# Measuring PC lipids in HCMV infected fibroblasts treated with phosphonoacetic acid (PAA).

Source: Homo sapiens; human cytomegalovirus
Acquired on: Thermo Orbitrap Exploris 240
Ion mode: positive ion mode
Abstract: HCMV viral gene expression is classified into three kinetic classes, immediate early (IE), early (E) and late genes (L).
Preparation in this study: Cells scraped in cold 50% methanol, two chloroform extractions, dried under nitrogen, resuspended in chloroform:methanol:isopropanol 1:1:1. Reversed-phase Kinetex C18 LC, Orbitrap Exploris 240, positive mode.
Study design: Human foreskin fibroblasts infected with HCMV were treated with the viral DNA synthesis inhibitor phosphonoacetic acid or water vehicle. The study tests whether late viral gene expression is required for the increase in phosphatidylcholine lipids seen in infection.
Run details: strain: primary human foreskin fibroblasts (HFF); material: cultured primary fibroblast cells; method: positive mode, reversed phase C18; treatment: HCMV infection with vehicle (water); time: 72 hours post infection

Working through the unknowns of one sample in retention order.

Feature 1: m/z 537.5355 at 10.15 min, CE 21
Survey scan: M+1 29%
    (163.8291;2)
    (175.1625;2)
    (281.2951;26) (C18H37N2+)
    (282.2791;49) (C18H36NO+)
    (299.3056;39) (C18H39N2O+)
    (410.9441;2)
    (435.0731;2)
    (510.7740;2)
    (537.5346;100) (precursor)
Call: [M+H]+ of C34H68N2O2; probably N-[2-(hexadecanoylamino)ethyl]hexadecanamide, CCCCCCCCCCCCCCCC(=O)NCCNC(=O)CCCCCCCCCCCCCCC or a near isomer. Class: Fatty Acyls.
Ranked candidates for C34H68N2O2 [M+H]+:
- N-[2-(hexadecanoylamino)ethyl]hexadecanamide, CCCCCCCCCCCCCCCC(=O)NCCNC(=O)CCCCCCCCCCCCCCC 72%
- 2-hexyl-N-[2-(2-hexyldecanoylamino)ethyl]decanamide, CCCCCCCCC(CCCCCC)C(=O)NCCNC(=O)C(CCCCCC)CCCCCCCC 4%
- other 24%

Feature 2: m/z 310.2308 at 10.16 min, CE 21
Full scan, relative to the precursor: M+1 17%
    (72.9078;2)
    (75.9360;2)
    (79.9613;2)
    (90.0500;2)
    (125.1074;30) (C7H13N2+)
    (148.8291;2)
    (173.1883;2)
    (207.1857;55) (C13H23N2+)
    (265.8905;2)
    (310.2313;100) (precursor)
Call: Best ion formula, uncertain: C17H32N3S+. This scan alone may not settle the call.
Ranked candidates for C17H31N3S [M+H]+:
- N,N'-dicyclohexylthiomorpholine-4-carboximidamide, C1CCC(N=C(NC2CCCCC2)N2CCSCC2)CC1 10%
- other 90%

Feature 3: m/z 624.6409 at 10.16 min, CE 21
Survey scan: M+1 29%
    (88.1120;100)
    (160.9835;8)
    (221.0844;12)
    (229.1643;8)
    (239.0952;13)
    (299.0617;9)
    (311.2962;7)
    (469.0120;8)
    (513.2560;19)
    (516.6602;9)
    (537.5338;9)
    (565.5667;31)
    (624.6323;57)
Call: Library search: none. Tentative formulas, best first: C39H82N3O2+ (39% of fragment height). Neutral losses: C3H9N to 565.5667.

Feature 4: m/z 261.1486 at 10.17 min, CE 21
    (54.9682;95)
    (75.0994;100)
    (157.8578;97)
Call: Best ion formula, uncertain: C16H21O3+. This scan alone may not settle the call.

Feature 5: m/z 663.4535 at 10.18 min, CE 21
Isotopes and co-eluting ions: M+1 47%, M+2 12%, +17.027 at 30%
    (439.2036;5) (C26H32O4P+)
    (495.2657;54) (C30H40O4P+)
    (496.2695;2)
    (551.3282;62) (C34H48O4P+)
    (552.3324;3)
    (607.3908;50) (C38H56O4P+ (C4H8 lost))
    (608.3944;3)
    (663.4534;100) (precursor)
Call: [M+H]+ of C42H63O4P, probably Tris(2,4-di-tert-butylphenyl)phosphate, CC(C)(C)c1ccc(OP(=O)(Oc2ccc(C(C)(C)C)cc2C(C)(C)C)Oc2ccc(C(C)(C)C)cc2C(C)(C)C)c(C(C)(C)C)c1.
Ranked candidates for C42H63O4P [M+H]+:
- Tris(2,4-di-tert-butylphenyl)phosphate, CC(C)(C)c1ccc(OP(=O)(Oc2ccc(C(C)(C)C)cc2C(C)(C)C)Oc2ccc(C(C)(C)C)cc2C(C)(C)C)c(C(C)(C)C)c1 81%
- other 19%

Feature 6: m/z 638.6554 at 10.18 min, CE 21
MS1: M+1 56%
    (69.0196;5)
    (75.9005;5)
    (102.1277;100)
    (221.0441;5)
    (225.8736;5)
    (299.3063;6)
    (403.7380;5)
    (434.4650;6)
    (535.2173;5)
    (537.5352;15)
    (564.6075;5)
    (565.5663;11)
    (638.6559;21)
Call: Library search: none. Tentative formulas, best first: C40H84N3O2+ (58% of fragment height).

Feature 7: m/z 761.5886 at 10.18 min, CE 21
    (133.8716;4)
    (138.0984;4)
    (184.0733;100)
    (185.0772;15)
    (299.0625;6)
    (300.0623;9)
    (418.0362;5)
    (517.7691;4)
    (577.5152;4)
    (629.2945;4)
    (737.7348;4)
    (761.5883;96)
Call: [M+H]+ of PC 34:1, C42H82NO8P. What was isolated is the M+1 isotope of that ion.

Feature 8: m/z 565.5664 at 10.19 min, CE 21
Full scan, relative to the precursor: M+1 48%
    (100.0019;2)
    (145.8964;2)
    (209.8801;2)
    (281.2953;14) (C18H37N2+)
    (282.2791;22) (C18H36NO+)
    (299.3057;18) (C18H39N2O+)
    (309.3258;15) (C20H41N2+)
    (310.3105;26) (C20H40NO+)
    (327.3368;21) (C20H43N2O+)
    (361.0102;2)
    (382.0754;2)
    (520.4596;2)
    (565.5662;100) (precursor)
Call: [M+H]+ of C36H72N2O2; probably N-[2-(hexadecanoylamino)ethyl]octadecanamide, CCCCCCCCCCCCCCCCCC(=O)NCCNC(=O)CCCCCCCCCCCCCCC or a near isomer.
Ranked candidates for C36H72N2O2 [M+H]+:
- N-[2-(hexadecanoylamino)ethyl]octadecanamide, CCCCCCCCCCCCCCCCCC(=O)NCCNC(=O)CCCCCCCCCCCCCCC 72%
- other 28%

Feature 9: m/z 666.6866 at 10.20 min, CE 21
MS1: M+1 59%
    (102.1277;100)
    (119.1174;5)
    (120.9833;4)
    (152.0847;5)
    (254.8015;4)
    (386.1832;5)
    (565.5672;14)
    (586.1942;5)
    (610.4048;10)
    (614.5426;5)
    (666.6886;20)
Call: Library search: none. Tentative formulas, best first: C42H88N3O2+ (49% of fragment height).

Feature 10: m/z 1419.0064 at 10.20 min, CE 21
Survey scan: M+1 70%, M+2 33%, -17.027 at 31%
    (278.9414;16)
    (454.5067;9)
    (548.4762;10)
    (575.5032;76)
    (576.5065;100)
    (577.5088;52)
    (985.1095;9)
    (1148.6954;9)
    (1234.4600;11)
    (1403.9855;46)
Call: Best ion formula, uncertain: C77H146NO17P2+. Much of the strong signal is not assigned to this ion.

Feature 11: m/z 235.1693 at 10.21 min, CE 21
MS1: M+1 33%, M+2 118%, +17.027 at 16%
    (57.0698;1) (C4H9+)
    (120.1533;1)
    (179.1067;3) (C11H15O2+ (C4H8 lost))
    (235.1690;100) (precursor)
Call: Tentatively 3,5-Ditert-butyl-4-hydroxybenzaldehyde, CC(C)(C)c1cc(C=O)cc(C(C)(C)C)c1O or a related isomer (C15H22O2, [M+H]+).
Ranked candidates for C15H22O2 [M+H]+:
- 3,5-Ditert-butyl-4-hydroxybenzaldehyde, CC(C)(C)c1cc(C=O)cc(C(C)(C)C)c1O 48%
- methyl 4-(2,3-dimethylpentan-2-yl)benzoate, CCC(C)C(C)(C)c1ccc(C(=O)OC)cc1 3%
- other 49%

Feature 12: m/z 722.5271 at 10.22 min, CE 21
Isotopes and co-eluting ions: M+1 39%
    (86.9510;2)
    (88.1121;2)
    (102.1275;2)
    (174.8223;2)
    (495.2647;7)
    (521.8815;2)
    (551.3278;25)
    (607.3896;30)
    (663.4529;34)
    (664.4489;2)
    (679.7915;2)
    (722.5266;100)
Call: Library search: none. Tentative formulas, best first: C45H73NO4P+ (81% of fragment height). Neutral losses: C3H9N to 663.4529.

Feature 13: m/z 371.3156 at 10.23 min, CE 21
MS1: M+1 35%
    (73.0467;18)
    (84.0464;10)
    (101.0599;17) (C5H9O2+)
    (111.0440;45) (C6H7O2+)
    (129.0545;100) (C6H9O3+)
    (131.9508;13)
    (147.0652;61) (C6H11O4+)
    (259.1904;23) (C14H27O4+)
    (355.0695;39)
    (371.3172;23) (precursor)
Call: [M+H]+ of C22H42O4, probably Di(2-ethylhexyl) adipate, CCCCC(CC)COC(=O)CCCCC(=O)OCC(CC)CCCC.
Ranked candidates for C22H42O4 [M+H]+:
- Di(2-ethylhexyl) adipate, CCCCC(CC)COC(=O)CCCCC(=O)OCC(CC)CCCC 89%
- Dioctyl adipate, CCCCCCCCOC(=O)CCCCC(=O)OCCCCCCCC 3%
- other 8%

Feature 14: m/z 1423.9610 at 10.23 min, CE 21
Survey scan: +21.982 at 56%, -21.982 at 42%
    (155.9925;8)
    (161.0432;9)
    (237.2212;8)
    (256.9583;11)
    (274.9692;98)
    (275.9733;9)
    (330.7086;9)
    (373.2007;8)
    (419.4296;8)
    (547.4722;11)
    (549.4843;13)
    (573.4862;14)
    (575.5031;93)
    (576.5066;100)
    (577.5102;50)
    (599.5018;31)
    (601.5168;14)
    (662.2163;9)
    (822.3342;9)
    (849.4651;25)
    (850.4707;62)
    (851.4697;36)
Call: Best ion formula, uncertain: C77H142NaO17P2+. This scan alone may not settle the call. Much of the strong signal is not assigned to this ion.

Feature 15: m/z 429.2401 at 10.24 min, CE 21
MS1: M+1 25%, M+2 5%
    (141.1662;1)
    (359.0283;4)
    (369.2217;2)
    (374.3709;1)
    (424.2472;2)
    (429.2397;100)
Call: Reads as siloxane background ion. This scan alone may not settle the call.
